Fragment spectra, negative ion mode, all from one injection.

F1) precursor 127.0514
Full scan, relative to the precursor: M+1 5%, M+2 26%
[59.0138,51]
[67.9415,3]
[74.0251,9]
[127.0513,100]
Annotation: Ion C5H7N2O2-, likely [M-H]- of C5H8N2O2; structure open. Estimated probability 0.89. Retention time: 397 s. Collision energy 33.
Peak assignments: 59.0138 C2H3O2- (loss of C3H4N2) | 74.0251 C2H4NO2- (loss of C3H3N) | 127.0513 C5H7N2O2- precursor

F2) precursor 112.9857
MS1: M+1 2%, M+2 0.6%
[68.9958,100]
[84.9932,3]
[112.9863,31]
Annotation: Tentatively Trifluoroacetic acid, O=C(O)C(F)(F)F (C2HF3O2, [M-H]-). Estimated probability 0.57. Retention time: 400 s. Collision energy 33.
Ranked candidates for C2HF3O2 [M-H]-: Trifluoroacetic acid, O=C(O)C(F)(F)F: 0.57 | not listed: 0.43
Peak assignments: 68.9958 CF3- (loss of CO2) | 112.9863 C2F3O2- precursor

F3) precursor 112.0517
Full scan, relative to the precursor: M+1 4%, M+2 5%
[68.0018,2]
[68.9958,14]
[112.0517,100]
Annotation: Ion formula probably C4H6N3O-. Retention time: 403 s. Collision energy 33.

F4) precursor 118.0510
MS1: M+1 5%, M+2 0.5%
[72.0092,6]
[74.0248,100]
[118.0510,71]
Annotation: Likely threonine, CC(O)C(N)C(=O)O (C4H9NO3, [M-H]-). Estimated probability 0.80. Retention time: 399 s. Collision energy 33.
Ranked candidates for C4H9NO3 [M-H]-: threonine, CC(O)C(N)C(=O)O: 0.80 | 1-amino-1,3-dihydroxybutan-2-one, CC(O)C(=O)C(N)O: 0.04 | not listed: 0.16
Peak assignments: 72.0092 C2H2NO2- (loss of C2H6O) | 74.0248 C2H4NO2- glycinate | 118.0510 C4H8NO3- precursor

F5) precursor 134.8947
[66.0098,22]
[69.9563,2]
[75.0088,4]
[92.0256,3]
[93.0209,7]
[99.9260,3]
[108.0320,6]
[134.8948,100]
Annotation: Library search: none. No formula scored well. The spectrum may be mixed. Retention time: 397 s. Collision energy 33.

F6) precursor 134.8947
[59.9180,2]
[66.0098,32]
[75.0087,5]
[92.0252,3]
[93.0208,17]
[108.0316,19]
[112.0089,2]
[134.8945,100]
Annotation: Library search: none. No formula scored well. The spectrum may be mixed. Retention time: 391 s. Collision energy 33.

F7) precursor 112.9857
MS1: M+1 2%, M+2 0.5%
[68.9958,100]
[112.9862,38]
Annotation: Tentatively Trifluoroacetic acid, O=C(O)C(F)(F)F (C2HF3O2, [M-H]-). Estimated probability 0.57. Retention time: 394 s. Collision energy 33.
Ranked candidates for C2HF3O2 [M-H]-: Trifluoroacetic acid, O=C(O)C(F)(F)F: 0.57 | not listed: 0.43
Peak assignments: 68.9958 CF3- (loss of CO2) | 112.9862 C2F3O2- precursor

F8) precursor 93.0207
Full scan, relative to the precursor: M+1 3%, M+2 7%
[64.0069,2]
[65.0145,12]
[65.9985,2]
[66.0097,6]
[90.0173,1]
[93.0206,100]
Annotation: Ion C3HN4-, likely [M-H]- of C3H2N4; structure open. Retention time: 397 s. Collision energy 33.

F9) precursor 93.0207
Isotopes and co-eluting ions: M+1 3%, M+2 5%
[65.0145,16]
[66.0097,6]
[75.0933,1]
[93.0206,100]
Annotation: Ion C3HN4-, likely [M-H]- of C3H2N4; structure open. Retention time: 403 s. Collision energy 33.

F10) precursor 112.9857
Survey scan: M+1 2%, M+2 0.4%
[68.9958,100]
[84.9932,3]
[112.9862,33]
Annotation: Tentatively Trifluoroacetic acid, O=C(O)C(F)(F)F (C2HF3O2, [M-H]-). Estimated probability 0.57. Retention time: 405 s. Collision energy 33.
Ranked candidates for C2HF3O2 [M-H]-: Trifluoroacetic acid, O=C(O)C(F)(F)F: 0.57 | not listed: 0.43
Peak assignments: 68.9958 CF3- (loss of CO2) | 112.9862 C2F3O2- precursor

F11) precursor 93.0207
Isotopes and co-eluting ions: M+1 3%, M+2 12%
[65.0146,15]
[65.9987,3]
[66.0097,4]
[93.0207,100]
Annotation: Ion C3HN4-, likely [M-H]- of C3H2N4; structure open. Retention time: 392 s. Collision energy 33.

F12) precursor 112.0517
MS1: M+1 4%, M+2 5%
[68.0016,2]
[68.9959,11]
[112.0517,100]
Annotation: Ion formula probably C4H6N3O-. Retention time: 397 s. Collision energy 33.

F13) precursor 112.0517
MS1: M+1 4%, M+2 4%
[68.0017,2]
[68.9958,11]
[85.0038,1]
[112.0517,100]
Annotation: Ion C4H6N3O-, likely [M-H]- of C4H7N3O; structure open. Retention time: 391 s. Collision energy 33.

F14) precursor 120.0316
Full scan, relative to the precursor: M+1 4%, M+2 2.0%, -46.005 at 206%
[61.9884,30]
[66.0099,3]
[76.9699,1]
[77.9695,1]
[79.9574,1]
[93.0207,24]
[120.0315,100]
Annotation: Composition C4H2N5-; not identified further. Retention time: 405 s. Collision energy 33.

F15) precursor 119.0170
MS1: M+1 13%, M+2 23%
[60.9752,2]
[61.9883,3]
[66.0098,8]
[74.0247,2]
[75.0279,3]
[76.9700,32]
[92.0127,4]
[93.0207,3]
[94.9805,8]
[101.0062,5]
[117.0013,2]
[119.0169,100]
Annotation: Likely inorganic or metal-containing ion. Estimated probability 0.80. Retention time: 400 s. Collision energy 33.

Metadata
Instrument: Thermo Orbitrap Exploris 120
Run type: pooled QC
Run details: material: Colon; chromatography: HILIC; ACQUITY UPLC BEH Amide (150 x 2.1 mm, 1.7 μm)
Data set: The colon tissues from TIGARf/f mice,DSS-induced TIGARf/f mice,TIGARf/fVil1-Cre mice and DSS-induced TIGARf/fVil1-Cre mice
